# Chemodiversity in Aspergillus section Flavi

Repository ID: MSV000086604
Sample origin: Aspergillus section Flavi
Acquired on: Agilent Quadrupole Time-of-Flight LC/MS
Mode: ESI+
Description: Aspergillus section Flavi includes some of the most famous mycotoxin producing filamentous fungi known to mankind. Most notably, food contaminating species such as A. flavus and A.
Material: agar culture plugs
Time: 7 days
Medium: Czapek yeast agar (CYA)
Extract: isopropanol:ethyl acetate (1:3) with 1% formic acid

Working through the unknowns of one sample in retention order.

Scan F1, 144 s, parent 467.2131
peak 84.0806 27 [C5H10N+]
peak 86.0963 5 [C5H12N+]
peak 110.0595 8 [C6H8NO+]
peak 118.0650 24 [C8H8N+]
peak 123.0429 9
peak 124.0755 6 [C7H10NO+]
peak 146.0606 30 [C9H8NO+]
peak 151.0630 11 [C8H9NO2+•]
peak 153.1022 5 [C8H13N2O+]
peak 164.0706 100 [C9H10NO2+]
peak 170.0799 4
peak 181.0952 10
peak 192.0658 61 [C10H10NO3+]
peak 235.1088 5
Assignment: C21H31N4O8+; most likely C21H30N4O8 as [M+H]+. No structure assigned. Confidence 0.74.
Chance of each structure for C21H30N4O8 [M+H]+: Ustiloxin F, CCC1(C)Oc2cc(ccc2O)C(O)C(NC)C(=O)NC(C)C(=O)NC1C(=O)NCC(=O)O: 0.47; not listed: 0.53

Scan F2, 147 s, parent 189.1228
peak 49.0630 3
peak 86.0958 100 [C5H12N+]
peak 86.9179 2
peak 100.9893 11
peak 132.1022 98 [C6H14NO2+ loss of C2H3NO]
peak 139.0023 7
peak 143.1189 38
peak 148.0369 5
peak 170.9760 6
peak 189.1229 3 [C8H17N2O3+ precursor]
Assignment: C8H17N2O3+; most likely C8H16N2O3 as [M+H]+. No structure assigned. This scan alone may not settle the call. Confidence 0.83.
Chance of each structure for C8H16N2O3 [M+H]+: CCCNC(C)C(=O)NCC(=O)O (in silico): 0.10; Gly-Leu, CC(C)CC(NC(=O)CN)C(=O)O: 0.03; not listed: 0.87

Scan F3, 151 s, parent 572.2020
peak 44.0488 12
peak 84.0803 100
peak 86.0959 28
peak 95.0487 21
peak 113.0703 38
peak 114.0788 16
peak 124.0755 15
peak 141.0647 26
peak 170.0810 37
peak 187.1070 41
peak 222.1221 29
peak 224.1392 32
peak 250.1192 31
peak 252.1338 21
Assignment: Fragments with one fitting formula: 170.0810 C8H12NO3+, 124.0755 C7H10NO+, 113.0703 C5H9N2O+, 86.0959 C5H12N+, 84.0803 C5H10N+, 44.0488 C2H6N+. Formula: undetermined. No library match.

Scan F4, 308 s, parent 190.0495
peak 43.0169 12 [C2H3O+]
peak 75.0018 3
peak 116.9762 8
peak 120.0432 4
peak 148.0387 100 [C8H6NO2+ loss of C2H2O]
peak 148.0819 4
peak 158.0010 19
peak 190.0501 31 [C10H8NO3+ precursor]
Assignment: Likely 1-Acetylisatin, CC(=O)N1C(=O)C(=O)c2ccccc21 (C10H7NO3, [M+H]+). Confidence 0.74.
Chance of each structure for C10H7NO3 [M+H]+: 1-Acetylisatin, CC(=O)N1C(=O)C(=O)c2ccccc21: 0.74; not listed: 0.26

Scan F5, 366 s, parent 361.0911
peak 105.0714 2
peak 285.0400 11 [C15H9O6+ loss of C3H8O2]
peak 313.0716 12 [C17H13O6+ loss of CH4O2]
peak 325.0706 100 [C18H13O6+ loss of 2 H2O]
peak 343.0825 14 [C18H15O7+ loss of H2O]
Assignment: Tentatively versiconol, O=C1c2cc(O)cc(O)c2C(=O)c2c1cc(O)c(C(CO)CCO)c2O or a related isomer (C18H16O8, [M+H]+). Confidence 0.52.
Chance of each structure for C18H16O8 [M+H]+: versiconol, O=C1c2cc(O)cc(O)c2C(=O)c2c1cc(O)c(C(CO)CCO)c2O: 0.40; not listed: 0.60

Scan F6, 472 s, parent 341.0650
peak 146.0369 4
peak 171.1142 3
peak 174.0301 4
peak 175.0388 5 [C10H7O3+]
peak 185.0601 5 [C12H9O2+]
peak 225.0572 3
peak 243.0294 5 [C13H7O5+ loss of C5H6O2]
peak 256.0397 3
peak 269.0450 17 [C15H9O5+ loss of C3H4O2]
peak 270.0537 9
peak 281.0456 6
peak 297.0396 100 [C16H9O6+ loss of C2H4O]
peak 298.0471 14 [C16H10O6+•]
peak 326.0415 17 [C17H10O7+•]
Assignment: C18H13O7+; most likely C18H12O7 as [M+H]+. No structure assigned. Confidence 0.87.
Chance of each structure for C18H12O7 [M+H]+: COc1ccc(O)c2c(=O)c3c(O)cc4c(c3oc12)C1C=COC1O4: 0.14; COc1cc2c(c3oc4c(O)ccc(O)c4c(=O)c13)C1C=COC1O2: 0.08; not listed: 0.78

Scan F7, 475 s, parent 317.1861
peak 128.1066 11 [C7H14NO+]
peak 134.0963 100 [C9H12N+]
peak 238.1127 3
peak 317.1852 21 [C18H25N2O3+ precursor]
Assignment: Tentative composition C18H25N2O3+. Confidence 0.89.
Chance of each structure for C18H26N2O4 [M+H-H2O]+: Simplicilliumtide H, CCC(C)C(NC(C)=O)C(=O)N(C)C(Cc1ccccc1)C(=O)O: 0.34; CC(=O)NC(CC(C)C)C(=O)N(C)C(Cc1ccccc1)C(=O)O (in silico): 0.06; not listed: 0.60

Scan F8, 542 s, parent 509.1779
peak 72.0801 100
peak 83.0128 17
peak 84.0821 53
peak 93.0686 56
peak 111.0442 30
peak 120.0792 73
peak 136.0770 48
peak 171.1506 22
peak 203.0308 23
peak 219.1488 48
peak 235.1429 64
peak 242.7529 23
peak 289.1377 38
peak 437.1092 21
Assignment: Fragments with one fitting formula: 111.0442 C6H7O2+, 83.0128 C4H3O2+, 72.0801 C4H10N+. Formula: undetermined. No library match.

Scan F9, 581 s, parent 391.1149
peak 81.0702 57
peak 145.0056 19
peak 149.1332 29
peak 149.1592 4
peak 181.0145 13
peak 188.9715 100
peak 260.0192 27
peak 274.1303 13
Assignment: The ion is C21H20NaO6+. This ion alone may not settle the call.

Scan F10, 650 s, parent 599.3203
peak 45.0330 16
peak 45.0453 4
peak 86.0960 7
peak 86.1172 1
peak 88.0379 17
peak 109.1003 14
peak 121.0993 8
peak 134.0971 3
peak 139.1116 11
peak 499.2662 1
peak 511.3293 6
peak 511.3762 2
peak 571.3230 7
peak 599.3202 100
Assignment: Precursor loses CO to 571.3230. Fragments with one fitting formula: 139.1116 C9H15O+, 109.1003 C8H13+, 86.0960 C5H12N+, 45.0330 C2H5O+. Formula: undetermined. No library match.

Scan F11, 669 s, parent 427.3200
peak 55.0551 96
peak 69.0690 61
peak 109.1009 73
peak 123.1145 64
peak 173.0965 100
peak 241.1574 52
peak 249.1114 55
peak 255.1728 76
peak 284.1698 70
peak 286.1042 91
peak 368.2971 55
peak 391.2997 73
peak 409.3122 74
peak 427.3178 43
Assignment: The ion is C28H43O3+.

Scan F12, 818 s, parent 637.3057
peak 60.0436 32
peak 161.1304 33
peak 216.8439 22
peak 221.0356 17 [C11H10O3P+]
peak 243.0757 15
peak 337.0241 95
peak 393.0856 100 [C15H23O8P2+]
peak 403.9410 35
peak 469.1152 29 [C21H27O8P2+]
peak 525.1774 80 [C25H35O8P2+]
peak 552.3309 17
peak 566.2147 24
peak 581.2410 41 [C29H43O8P2+ loss of C4H8]
peak 637.3061 18 [C33H51O8P2+ precursor]
Assignment: Tentative composition C33H51O8P2+. This scan alone may not settle the call. Confidence 0.69.
Chance of each structure for C33H50O8P2 [M+H]+: CC(C)(C)c1ccc(OP2(=O)OCC3(CO2)COP(=O)(Oc2ccc(C(C)(C)C)cc2C(C)(C)C)OC3)c(C(C)(C)C)c1: 0.19; CC(C)(C)c1cccc(C(C)(C)C)c1OP1(=O)OCC2(CO1)COP(=O)(Oc1c(C(C)(C)C)cccc1C(C)(C)C)OC2 (in silico): 0.05; not listed: 0.76

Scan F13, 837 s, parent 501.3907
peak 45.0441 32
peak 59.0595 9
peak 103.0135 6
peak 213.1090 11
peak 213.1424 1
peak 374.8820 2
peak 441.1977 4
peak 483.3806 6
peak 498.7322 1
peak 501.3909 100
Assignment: Precursor loses H2O to 483.3806. Fragments with one fitting formula: 59.0595 C2H7N2+. Formula: undetermined. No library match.

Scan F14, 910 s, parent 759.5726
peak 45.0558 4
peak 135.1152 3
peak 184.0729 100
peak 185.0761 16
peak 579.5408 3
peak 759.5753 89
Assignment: Probably PC 34:2, C42H80NO8P, as [M+H]+. The selected precursor is its M+1 isotope peak. Confidence 0.76.

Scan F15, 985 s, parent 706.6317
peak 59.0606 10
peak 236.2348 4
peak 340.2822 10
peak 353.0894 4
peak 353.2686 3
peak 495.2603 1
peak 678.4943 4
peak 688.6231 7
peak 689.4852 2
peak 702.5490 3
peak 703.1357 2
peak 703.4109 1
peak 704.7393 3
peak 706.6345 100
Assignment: Tentative composition C42H85NNaO5+. This ion alone may not settle the call.

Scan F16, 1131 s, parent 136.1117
peak 41.0375 9 [C3H5+ loss of C6H9N]
peak 52.0297 8
peak 54.0332 9 [C3H4N+ loss of C6H10]
peak 55.0547 19 [C4H7+ loss of C5H7N]
peak 65.0385 9 [C5H5+ loss of C4H9N]
peak 66.0445 9
peak 67.0525 8
peak 77.0381 63 [C6H5+ loss of C3H9N]
peak 78.0327 11 [C5H4N+ loss of C4H10]
peak 79.0537 27 [C6H7+ loss of C3H7N]
peak 92.0484 8 [C6H6N+ loss of C3H8]
peak 106.0638 39
peak 120.0803 100 [C8H10N+ loss of CH4]
peak 121.0869 25
Assignment: The ion is C9H14N+. This scan alone may not settle the call. Confidence 0.98.
